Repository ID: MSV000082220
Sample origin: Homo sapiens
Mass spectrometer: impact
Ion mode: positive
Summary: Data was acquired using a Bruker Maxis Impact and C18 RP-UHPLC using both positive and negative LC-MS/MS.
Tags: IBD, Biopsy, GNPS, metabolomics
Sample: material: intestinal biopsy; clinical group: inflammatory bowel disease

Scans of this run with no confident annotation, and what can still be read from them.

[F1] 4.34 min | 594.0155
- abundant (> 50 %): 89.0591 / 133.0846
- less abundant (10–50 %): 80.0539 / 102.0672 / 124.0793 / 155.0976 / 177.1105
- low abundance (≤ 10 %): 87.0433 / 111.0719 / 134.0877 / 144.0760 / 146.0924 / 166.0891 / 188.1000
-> Fragments with one fitting formula: 89.0591 C4H9O2+, 87.0433 C4H7O2+.

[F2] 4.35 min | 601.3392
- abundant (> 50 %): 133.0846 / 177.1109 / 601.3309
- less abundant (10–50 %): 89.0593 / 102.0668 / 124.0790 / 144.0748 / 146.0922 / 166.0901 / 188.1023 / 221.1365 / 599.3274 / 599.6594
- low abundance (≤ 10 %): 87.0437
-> Fragments with one fitting formula: 89.0593 C4H9O2+, 87.0437 C4H7O2+.

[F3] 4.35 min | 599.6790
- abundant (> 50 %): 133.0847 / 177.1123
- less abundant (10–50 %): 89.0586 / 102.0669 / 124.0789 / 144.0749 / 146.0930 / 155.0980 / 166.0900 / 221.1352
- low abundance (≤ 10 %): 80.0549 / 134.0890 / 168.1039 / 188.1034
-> Fragments with one fitting formula: 89.0586 C4H9O2+.

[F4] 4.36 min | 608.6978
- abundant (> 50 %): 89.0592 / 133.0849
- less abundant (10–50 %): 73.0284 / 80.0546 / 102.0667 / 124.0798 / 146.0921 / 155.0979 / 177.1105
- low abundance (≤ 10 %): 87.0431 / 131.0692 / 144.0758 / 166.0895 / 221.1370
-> Fragments with one fitting formula: 89.0592 C4H9O2+, 87.0431 C4H7O2+, 73.0284 C3H5O2+.

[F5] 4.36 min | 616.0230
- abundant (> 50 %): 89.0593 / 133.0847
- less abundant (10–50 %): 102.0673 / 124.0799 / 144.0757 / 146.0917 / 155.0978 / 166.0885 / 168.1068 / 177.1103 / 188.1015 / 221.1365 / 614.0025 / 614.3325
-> Fragments with one fitting formula: 89.0593 C4H9O2+.

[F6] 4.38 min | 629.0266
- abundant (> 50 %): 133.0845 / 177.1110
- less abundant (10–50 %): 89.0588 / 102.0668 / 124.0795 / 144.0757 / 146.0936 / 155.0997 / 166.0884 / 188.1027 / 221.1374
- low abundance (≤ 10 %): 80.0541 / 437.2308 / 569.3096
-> Fragments with one fitting formula: 89.0588 C4H9O2+.

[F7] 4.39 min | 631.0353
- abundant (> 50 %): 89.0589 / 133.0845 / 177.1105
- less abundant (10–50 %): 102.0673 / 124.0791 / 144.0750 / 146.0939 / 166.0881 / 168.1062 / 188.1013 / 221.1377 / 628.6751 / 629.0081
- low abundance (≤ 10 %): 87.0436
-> Fragments with one fitting formula: 89.0589 C4H9O2+, 87.0436 C4H7O2+.

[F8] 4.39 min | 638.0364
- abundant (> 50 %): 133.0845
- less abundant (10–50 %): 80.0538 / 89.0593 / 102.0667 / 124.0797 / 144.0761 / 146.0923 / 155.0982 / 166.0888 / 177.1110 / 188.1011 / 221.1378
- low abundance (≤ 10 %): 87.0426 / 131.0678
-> Fragments with one fitting formula: 89.0593 C4H9O2+, 87.0426 C4H7O2+.

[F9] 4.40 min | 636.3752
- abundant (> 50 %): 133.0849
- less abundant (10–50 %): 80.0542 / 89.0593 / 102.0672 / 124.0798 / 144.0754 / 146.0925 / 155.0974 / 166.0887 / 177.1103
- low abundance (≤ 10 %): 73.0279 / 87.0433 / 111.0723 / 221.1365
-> Fragments with one fitting formula: 89.0593 C4H9O2+, 87.0433 C4H7O2+, 73.0279 C3H5O2+.

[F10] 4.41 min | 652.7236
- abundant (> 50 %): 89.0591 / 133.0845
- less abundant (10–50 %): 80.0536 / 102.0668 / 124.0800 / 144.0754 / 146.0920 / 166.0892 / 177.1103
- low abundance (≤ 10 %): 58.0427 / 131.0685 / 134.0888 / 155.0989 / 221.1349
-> Fragments with one fitting formula: 89.0591 C4H9O2+.

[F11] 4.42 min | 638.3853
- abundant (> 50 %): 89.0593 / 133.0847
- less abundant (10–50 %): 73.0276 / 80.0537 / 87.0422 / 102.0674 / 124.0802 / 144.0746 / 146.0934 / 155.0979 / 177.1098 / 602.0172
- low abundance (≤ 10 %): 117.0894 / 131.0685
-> Fragments with one fitting formula: 89.0593 C4H9O2+, 73.0276 C3H5O2+.

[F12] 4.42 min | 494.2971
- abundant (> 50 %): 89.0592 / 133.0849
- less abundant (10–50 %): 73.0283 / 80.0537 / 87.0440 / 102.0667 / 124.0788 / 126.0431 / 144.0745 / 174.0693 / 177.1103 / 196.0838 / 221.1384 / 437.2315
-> Fragments with one fitting formula: 89.0592 C4H9O2+, 87.0440 C4H7O2+, 73.0283 C3H5O2+.

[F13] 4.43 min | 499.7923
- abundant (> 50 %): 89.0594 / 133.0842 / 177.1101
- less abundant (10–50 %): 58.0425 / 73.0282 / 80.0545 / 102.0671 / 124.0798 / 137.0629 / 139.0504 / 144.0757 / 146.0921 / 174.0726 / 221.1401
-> Fragments with one fitting formula: 89.0594 C4H9O2+, 73.0282 C3H5O2+.

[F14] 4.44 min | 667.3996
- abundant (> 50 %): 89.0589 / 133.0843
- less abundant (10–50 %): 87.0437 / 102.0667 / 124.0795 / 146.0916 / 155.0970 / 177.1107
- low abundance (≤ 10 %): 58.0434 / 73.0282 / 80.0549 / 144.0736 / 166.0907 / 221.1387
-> Fragments with one fitting formula: 89.0589 C4H9O2+, 87.0437 C4H7O2+, 73.0282 C3H5O2+.

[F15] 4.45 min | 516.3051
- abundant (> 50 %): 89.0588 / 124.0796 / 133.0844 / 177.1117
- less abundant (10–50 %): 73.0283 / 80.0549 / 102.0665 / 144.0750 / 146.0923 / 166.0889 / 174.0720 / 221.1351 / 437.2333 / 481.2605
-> Fragments with one fitting formula: 89.0588 C4H9O2+, 73.0283 C3H5O2+.
